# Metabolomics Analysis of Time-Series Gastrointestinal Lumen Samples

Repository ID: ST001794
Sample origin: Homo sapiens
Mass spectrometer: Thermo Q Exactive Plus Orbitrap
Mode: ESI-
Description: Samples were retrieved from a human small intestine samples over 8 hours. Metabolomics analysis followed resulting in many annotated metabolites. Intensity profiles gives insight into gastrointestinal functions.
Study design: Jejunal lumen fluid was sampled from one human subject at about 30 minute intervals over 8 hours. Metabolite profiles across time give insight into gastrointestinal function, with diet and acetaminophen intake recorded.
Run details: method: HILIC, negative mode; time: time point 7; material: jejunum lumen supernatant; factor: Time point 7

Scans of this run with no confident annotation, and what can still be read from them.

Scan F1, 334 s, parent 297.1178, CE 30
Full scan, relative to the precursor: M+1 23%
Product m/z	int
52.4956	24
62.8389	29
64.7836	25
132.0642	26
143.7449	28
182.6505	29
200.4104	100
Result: Best ion formula, uncertain: C11H21O9-. A better scan would help confirm this. Some main peaks are unassigned, so the spectrum may be mixed.

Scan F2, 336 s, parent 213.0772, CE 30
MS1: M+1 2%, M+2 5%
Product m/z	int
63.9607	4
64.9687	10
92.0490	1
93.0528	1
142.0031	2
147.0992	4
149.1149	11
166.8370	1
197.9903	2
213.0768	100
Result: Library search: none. Ranked ion formulas (unconfirmed): C7H17O5S- (60% of fragment height). By mass alone: 149.1149 C7H17O3-.

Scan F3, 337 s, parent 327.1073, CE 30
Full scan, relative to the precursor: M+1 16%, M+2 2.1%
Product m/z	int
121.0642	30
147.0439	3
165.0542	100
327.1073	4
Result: [M-H]- of C15H20O8; a weak lead is Dihydromelilotoside, O=C(O)CCc1ccccc1OC1OC(CO)C(O)C(O)C1O or something close to it. Class: Organooxygen compounds.
Annotated peaks: m/z 327.1073 precursor; m/z 165.0542 C9H9O3-; m/z 121.0642 C8H9O-
Structure candidates for C15H20O8 [M-H]-, most likely first: Dihydromelilotoside, O=C(O)CCc1ccccc1OC1OC(CO)C(O)C(O)C1O (0.59); none of these (0.41)

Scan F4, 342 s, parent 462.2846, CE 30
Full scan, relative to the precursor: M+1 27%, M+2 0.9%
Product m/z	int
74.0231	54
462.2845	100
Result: Best ion formula, uncertain: C26H40NO6-.
Annotated peaks: m/z 462.2845 precursor; m/z 74.0231 C2H4NO2-
Structure candidates for C26H41NO6 [M-H]-, most likely first: 7-oxo-glycodeoxycholate, CC(CCC(=O)NCC(=O)O)C1CCC2C3C(=O)CC4CC(O)CCC4(C)C3CC(O)C12C (0.26); none of these (0.74)

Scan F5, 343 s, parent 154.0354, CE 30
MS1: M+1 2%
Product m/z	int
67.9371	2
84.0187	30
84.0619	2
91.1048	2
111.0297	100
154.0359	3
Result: Best ion formula, uncertain: C4H4N5O2-.
Structure candidates for C4H5N5O2 [M-H]-, most likely first: 2,4-diamino-5-nitroso-1H-pyrimidin-6-one, Nc1nc(N)c(N=O)c(=O)[nH]1 (0.36); none of these (0.64)

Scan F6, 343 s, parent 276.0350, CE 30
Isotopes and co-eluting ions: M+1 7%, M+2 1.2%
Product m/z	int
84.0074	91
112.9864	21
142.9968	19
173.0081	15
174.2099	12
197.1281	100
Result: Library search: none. No formula scored well. By mass alone: 142.9968 C5H3O5-, 84.0074 C3H2NO2-.

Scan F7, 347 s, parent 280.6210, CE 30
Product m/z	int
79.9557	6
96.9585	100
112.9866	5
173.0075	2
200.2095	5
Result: Likely multiply charged ion. Another ion of the same compound would help confirm this.

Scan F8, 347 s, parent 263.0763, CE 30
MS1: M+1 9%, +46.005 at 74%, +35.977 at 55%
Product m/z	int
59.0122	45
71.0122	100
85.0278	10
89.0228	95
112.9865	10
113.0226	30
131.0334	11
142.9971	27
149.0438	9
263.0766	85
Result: Likely formula C10H16O8 ([M-H]-, ion C10H15O8-).
Annotated peaks: m/z 263.0766 precursor; m/z 149.0438 C5H9O5-; m/z 142.9971 C5H3O5-; m/z 131.0334 C5H7O4-; m/z 113.0226 C5H5O3-; m/z 112.9865 C4HO4-; m/z 89.0228 C3H5O3-; m/z 85.0278 C4H5O2-; m/z 71.0122 C3H3O2-; m/z 59.0122 C2H3O2-
Structure candidates for C10H16O8 [M-H]-, most likely first: Kinsenoside, O=C1CC(OC2OC(CO)C(O)C(O)C2O)CO1 (0.17); none of these (0.83)

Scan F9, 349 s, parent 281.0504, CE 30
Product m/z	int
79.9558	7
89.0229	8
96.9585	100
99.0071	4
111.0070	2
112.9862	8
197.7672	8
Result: Likely inorganic or metal-containing ion. The spectrum may be mixed.

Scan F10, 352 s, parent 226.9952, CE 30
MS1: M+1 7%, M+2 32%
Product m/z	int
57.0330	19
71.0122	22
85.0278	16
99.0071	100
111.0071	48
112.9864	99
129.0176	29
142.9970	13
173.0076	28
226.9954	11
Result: Likely formula C6H9ClO7 ([M-H]-, ion C6H8ClO7-).
Annotated peaks: m/z 226.9954 precursor; m/z 173.0076 C6H5O6- loss of H3ClO; m/z 142.9970 C5H3O5- loss of CH5ClO2; m/z 129.0176 C5H5O4- loss of CH3ClO3; m/z 112.9864 C4HO4-; m/z 111.0071 C5H3O3-; m/z 99.0071 C4H3O3-; m/z 85.0278 C4H5O2-; m/z 71.0122 C3H3O2-; m/z 57.0330 C3H5O-
Structure candidates, most likely first: O=C1OC(C(O)CO)C2(O)OC12O as [M+Cl]- (0.08); 5-[(1S)-1,2-dihydroxyethyl]-4-hydroperoxyoxolane-2,3-dione, O=C1OC(C(O)CO)C(OO)C1=O as [M+Cl]- (0.07); 5-[(1S)-1,2-dihydroxyethyl]-3,3-dihydroxyoxolane-2,4-dione, O=C1OC(C(O)CO)C(=O)C1(O)O as [M+Cl]- (0.06); O=C(O)C(O)C(O)C(Cl)C(O)C(=O)O as [M-H]- (in silico) (0.04); none of these (0.75)

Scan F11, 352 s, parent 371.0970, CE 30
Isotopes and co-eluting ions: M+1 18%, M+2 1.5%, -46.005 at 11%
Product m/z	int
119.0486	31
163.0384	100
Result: Best ion formula, uncertain: C16H19O10-.
Annotated peaks: m/z 163.0384 C9H7O3-; m/z 119.0486 C8H7O-

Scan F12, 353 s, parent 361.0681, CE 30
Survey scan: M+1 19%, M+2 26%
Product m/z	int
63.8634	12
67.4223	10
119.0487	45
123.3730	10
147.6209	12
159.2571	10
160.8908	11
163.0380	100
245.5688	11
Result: [M+Cl]- of C15H18O8; a weak lead is O=C(O)C=Cc1ccccc1OC1OC(CO)C(O)C(O)C1O or something close to it.
Annotated peaks: m/z 163.0380 C9H7O3-; m/z 119.0487 C8H7O-
Structure candidates for C15H18O8 [M+Cl]-, most likely first: O=C(O)C=Cc1ccccc1OC1OC(CO)C(O)C(O)C1O (0.41); Coumaroyl Hexoside, O=C(C=Cc1ccc(O)cc1)OC1OC(CO)C(O)C(O)C1O (0.03); none of these (0.56)

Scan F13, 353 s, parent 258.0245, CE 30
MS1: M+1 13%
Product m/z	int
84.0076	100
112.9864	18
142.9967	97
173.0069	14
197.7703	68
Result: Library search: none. No formula scored well. By mass alone: 142.9967 C5H3O5-, 84.0076 C3H2NO2-.

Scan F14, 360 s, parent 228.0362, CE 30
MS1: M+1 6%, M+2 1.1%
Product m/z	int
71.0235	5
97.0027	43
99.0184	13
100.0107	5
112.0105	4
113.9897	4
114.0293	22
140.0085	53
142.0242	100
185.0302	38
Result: Best ion formula, uncertain: C6H6N5O5-.
Annotated peaks: m/z 185.0302 C5H5N4O4- loss of HNCO; m/z 142.0242 C4H4N3O3- loss of C2H2N2O2; m/z 140.0085 C4H2N3O3- loss of C2H4N2O2; m/z 114.0293 C3H4N3O2-; m/z 99.0184 C3H3N2O2-; m/z 97.0027 C3HN2O2-; m/z 71.0235 C2H3N2O-

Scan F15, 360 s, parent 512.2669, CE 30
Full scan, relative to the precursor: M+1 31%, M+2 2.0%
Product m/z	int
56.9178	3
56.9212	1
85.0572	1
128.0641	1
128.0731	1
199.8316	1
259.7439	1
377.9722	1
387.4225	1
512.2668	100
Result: Best ion formula, uncertain: C26H42NO7S-. A better scan would help confirm this.

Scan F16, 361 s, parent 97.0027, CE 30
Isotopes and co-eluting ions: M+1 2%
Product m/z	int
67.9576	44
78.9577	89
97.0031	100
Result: Best ion formula, uncertain: C3HN2O2-. May be an in-source fragment.

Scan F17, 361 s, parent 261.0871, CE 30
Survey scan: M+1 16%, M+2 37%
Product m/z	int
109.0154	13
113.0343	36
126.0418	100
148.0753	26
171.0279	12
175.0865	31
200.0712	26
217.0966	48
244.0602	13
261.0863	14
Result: Likely formula C13H14N2O4 ([M-H]-, ion C13H13N2O4-). Class: Carboxylic acids and derivatives.
Annotated peaks: m/z 261.0863 precursor; m/z 244.0602 C13H10NO4- loss of NH3; m/z 217.0966 C12H13N2O2- loss of CO2; m/z 200.0712 C12H10NO2- loss of CH3NO2; m/z 175.0865 C10H11N2O- loss of C3H2O3; m/z 148.0753 C9H10NO-; m/z 113.0343 C4H5N2O2-
Structure candidates for C13H14N2O4 [M-H]-, most likely first: O=C(O)CC1NC(=O)C(Cc2ccccc2)NC1=O (0.14); 2-(3-amino-2,5-dioxopyrrolidin-1-yl)-3-phenylpropanoic acid, NC1CC(=O)N(C(Cc2ccccc2)C(=O)O)C1=O (0.14); 2-(3-benzyl-2,5-dioxopiperazin-1-yl)acetic acid, O=C(O)CN1CC(=O)NC(Cc2ccccc2)C1=O (0.03); none of these (0.69)

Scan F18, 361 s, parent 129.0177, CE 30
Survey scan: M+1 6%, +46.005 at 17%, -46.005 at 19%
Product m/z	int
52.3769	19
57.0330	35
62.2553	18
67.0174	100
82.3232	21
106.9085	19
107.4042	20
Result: Best ion formula, uncertain: C5H5O4-.
Annotated peaks: m/z 67.0174 C4H3O- loss of CH2O3; m/z 57.0330 C3H5O- loss of C2O3

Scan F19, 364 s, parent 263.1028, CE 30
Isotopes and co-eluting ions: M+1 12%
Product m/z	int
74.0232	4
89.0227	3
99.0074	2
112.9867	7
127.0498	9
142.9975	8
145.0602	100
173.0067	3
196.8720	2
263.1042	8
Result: Likely Phenylacetylglutamine, NC(=O)CCC(NC(=O)Cc1ccccc1)C(=O)O (C13H16N2O4, [M-H]-). Class: Carboxylic acids and derivatives.
Annotated peaks: m/z 145.0602 C5H9N2O3- (*NC(CCC(N)=O)C(=O)O); m/z 127.0498 C5H7N2O2-; m/z 112.9867 C4HO4-
Structure candidates for C13H16N2O4 [M-H]-, most likely first: Phenylacetylglutamine, NC(=O)CCC(NC(=O)Cc1ccccc1)C(=O)O (0.79); none of these (0.21)

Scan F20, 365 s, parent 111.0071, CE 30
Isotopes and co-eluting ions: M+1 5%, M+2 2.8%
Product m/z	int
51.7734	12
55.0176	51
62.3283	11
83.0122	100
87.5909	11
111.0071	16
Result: Likely formula C5H4O3 ([M-H]-, ion C5H3O3-).
Annotated peaks: m/z 111.0071 precursor; m/z 83.0122 C4H3O2- loss of CO; m/z 55.0176 C3H3O- loss of C2O2
Structure candidates for C5H4O3 [M-H]-, most likely first: 3-hydroxy-2H-pyran-2-one, O=c1occcc1O (0.07); 2-hydroxyfuran-3-carbaldehyde, O=Cc1ccoc1O (0.06); 5-hydroxyfuran-2-carbaldehyde, O=Cc1ccc(O)o1 (0.06); 3-hydroxyfuran-2-carbaldehyde, O=Cc1occc1O (0.04); 5-hydroxycyclopent-3-ene-1,2-dione, O=C1C=CC(O)C1=O (in silico) (0.04); none of these (0.73)

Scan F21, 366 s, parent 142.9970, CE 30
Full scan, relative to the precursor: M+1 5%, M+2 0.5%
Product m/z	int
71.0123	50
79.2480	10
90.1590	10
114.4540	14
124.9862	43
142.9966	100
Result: Best ion formula, uncertain: C5H3O5-. A better scan would help confirm this.
Annotated peaks: m/z 142.9966 precursor; m/z 71.0123 C3H3O2- loss of C2O3

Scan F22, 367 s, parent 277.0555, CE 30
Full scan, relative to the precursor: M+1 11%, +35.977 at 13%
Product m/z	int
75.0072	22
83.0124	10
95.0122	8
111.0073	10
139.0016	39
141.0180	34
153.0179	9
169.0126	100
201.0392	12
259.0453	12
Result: Best ion formula, uncertain: C10H13O9-.
Annotated peaks: m/z 259.0453 C10H11O8- loss of H2O; m/z 201.0392 C8H9O6- loss of C2H4O3; m/z 169.0126 C7H5O5-; m/z 153.0179 C7H5O4-; m/z 141.0180 C6H5O4-; m/z 111.0073 C5H3O3-; m/z 95.0122 C5H3O2-; m/z 83.0124 C4H3O2-; m/z 75.0072 C2H3O3-

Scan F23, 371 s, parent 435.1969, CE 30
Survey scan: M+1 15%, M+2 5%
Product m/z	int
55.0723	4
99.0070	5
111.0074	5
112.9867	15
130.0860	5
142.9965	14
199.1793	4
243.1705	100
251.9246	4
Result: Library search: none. Ranked ion formulas (unconfirmed): C18H31N2O10- (87% of fragment height). By mass alone: 142.9965 C5H3O5-.

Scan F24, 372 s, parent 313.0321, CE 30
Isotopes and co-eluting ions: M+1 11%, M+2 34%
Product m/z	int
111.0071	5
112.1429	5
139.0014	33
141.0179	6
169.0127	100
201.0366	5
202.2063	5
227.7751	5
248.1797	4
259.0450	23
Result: Best ion formula, uncertain: C10H14ClO9-. Another ion of the same compound would help confirm this.
Annotated peaks: m/z 259.0450 C10H11O8- loss of H3ClO; m/z 201.0366 C8H9O6-; m/z 169.0127 C7H5O5-; m/z 141.0179 C6H5O4-; m/z 111.0071 C5H3O3-

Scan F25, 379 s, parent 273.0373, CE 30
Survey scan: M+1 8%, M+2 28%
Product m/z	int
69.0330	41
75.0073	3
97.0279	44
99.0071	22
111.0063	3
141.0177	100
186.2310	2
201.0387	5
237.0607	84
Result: Best ion formula, uncertain: C8H14ClO8-.
Annotated peaks: m/z 237.0607 C8H13O8- loss of HCl; m/z 201.0387 C8H9O6- loss of H5ClO2; m/z 141.0177 C6H5O4-; m/z 99.0071 C4H3O3-; m/z 97.0279 C5H5O2-; m/z 69.0330 C4H5O-
Structure candidates for C8H14O8 [M+Cl]-, most likely first: O=C1OC(C(O)C(O)C(O)CO)C(O)C1O (0.21); O=C(O)C(=O)CC(O)C(O)C(O)C(O)CO (0.11); 3,4,5-trihydroxy-6-(1,2,3-trihydroxypropyl)oxan-2-one, O=C1OC(C(O)C(O)CO)C(O)C(O)C1O (0.05); 3-Deoxy-manno-oct-2-ulosonic acid, O=C(O)C1(O)CC(O)C(O)C(C(O)CO)O1 (0.04); O=C(O)C1(O)CC(O)C(C(O)C(O)CO)O1 (0.03); none of these (0.56)

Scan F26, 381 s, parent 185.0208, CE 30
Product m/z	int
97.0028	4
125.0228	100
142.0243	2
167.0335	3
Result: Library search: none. Ranked ion formulas (unconfirmed): C6H5N2O5- (71% of fragment height). The spectrum may be mixed.

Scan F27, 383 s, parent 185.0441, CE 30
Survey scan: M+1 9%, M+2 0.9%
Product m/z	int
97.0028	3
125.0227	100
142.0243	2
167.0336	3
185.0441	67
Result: Best ion formula, uncertain: C8H9O5-. This spectrum alone may not be enough to confirm it.
Annotated peaks: m/z 185.0441 precursor; m/z 125.0227 C6H5O3- loss of C2H4O2

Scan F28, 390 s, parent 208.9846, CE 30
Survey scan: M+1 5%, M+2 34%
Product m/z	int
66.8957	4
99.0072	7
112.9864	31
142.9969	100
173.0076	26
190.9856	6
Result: Likely Dehydroascorbic acid, O=C1OC(C(O)CO)C(=O)C1=O (C6H6O6, [M+Cl]-).
Annotated peaks: m/z 173.0076 C6H5O6- loss of HCl; m/z 142.9969 C5H3O5- (*C(O)C1OC(=O)C(=O)C1=O); m/z 112.9864 C4HO4- (*C1OC(=O)C(=O)C1=O); m/z 99.0072 C4H3O3-
Structure candidates for C6H6O6 [M+Cl]-, most likely first: Dehydroascorbic acid, O=C1OC(C(O)CO)C(=O)C1=O (0.80); none of these (0.20)

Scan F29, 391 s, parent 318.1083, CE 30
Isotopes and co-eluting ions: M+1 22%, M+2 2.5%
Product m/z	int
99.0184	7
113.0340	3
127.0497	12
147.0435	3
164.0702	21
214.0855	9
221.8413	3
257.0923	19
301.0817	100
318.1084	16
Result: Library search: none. Ranked ion formulas (unconfirmed): C15H16N3O5- (84% of fragment height); C12H20N3O5S- (84% of fragment height). Top candidate: [M-H]- of C15H17N3O5. If C15H16N3O5-: assigned ions: 301.0817 C15H13N2O5-, 257.0923 C14H13N2O3-, 214.0855 C13H12NO2-, 164.0702 C9H10NO2-, 127.0497 C5H7N2O2-, 99.0184 C3H3N2O2-. Mass differences fit NH3 to 301.0817.

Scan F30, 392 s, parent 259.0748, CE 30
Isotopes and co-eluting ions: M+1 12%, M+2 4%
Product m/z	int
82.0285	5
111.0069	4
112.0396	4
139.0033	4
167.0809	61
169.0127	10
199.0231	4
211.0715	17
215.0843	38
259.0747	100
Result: [M-H]- of C10H16N2O4S; a weak lead is PyroGlu-Met, CSCCC(NC(=O)C1CCC(=O)N1)C(=O)O or something close to it. Class: Carboxylic acids and derivatives.
Annotated peaks: m/z 259.0747 precursor; m/z 215.0843 C9H15N2O2S- loss of CO2; m/z 211.0715 C9H11N2O4- loss of CH4S; m/z 167.0809 C8H11N2O2- loss of C2H4O2S; m/z 112.0396 C5H6NO2-; m/z 111.0069 C5H3O3-; m/z 82.0285 C4H4NO-
Structure candidates for C10H16N2O4S [M-H]-, most likely first: PyroGlu-Met, CSCCC(NC(=O)C1CCC(=O)N1)C(=O)O (0.70); none of these (0.30)

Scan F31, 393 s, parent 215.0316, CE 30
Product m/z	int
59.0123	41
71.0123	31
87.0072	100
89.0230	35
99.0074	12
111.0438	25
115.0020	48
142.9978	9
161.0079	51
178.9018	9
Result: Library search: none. Ranked ion formulas (unconfirmed): C5H12O7P- (79% of fragment height); C7H7N2O6- (87% of fragment height). Top candidate: [M-H]- of C5H13O7P. If C5H12O7P-: fragment formulas: 115.0020 C4H3O4-, 99.0074 C4H3O3-, 89.0230 C3H5O3-, 87.0072 C3H3O3-, 71.0123 C3H3O2-, 59.0123 C2H3O2-. The spectrum may be mixed.

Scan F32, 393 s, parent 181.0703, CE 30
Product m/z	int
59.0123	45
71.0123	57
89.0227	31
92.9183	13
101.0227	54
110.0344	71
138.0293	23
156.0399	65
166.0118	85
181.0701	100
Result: Composition C6H13O6-; not identified further. The spectrum may be mixed.
Annotated peaks: m/z 181.0701 precursor; m/z 101.0227 C4H5O3- loss of C2H8O3; m/z 89.0227 C3H5O3- loss of C3H8O3; m/z 71.0123 C3H3O2-; m/z 59.0123 C2H3O2-

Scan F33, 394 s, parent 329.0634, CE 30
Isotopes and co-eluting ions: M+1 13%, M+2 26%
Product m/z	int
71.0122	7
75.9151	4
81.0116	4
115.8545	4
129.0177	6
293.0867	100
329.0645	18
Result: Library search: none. Ranked ion formulas (unconfirmed): C11H18ClO9- (81% of fragment height). Mass differences fit HCl to 293.0867. By mass alone: 71.0122 C3H3O2-.

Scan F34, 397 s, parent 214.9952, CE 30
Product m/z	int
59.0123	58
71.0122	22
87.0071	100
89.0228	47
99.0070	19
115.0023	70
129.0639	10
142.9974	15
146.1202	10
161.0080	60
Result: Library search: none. Ranked ion formulas (unconfirmed): C5H8ClO7- (89% of fragment height). By mass alone: 115.0023 C4H3O4-, 89.0228 C3H5O3-, 87.0071 C3H3O3-, 71.0122 C3H3O2-, 59.0123 C2H3O2-. Possible markers: 89.0228 (lactate). The spectrum may be mixed.
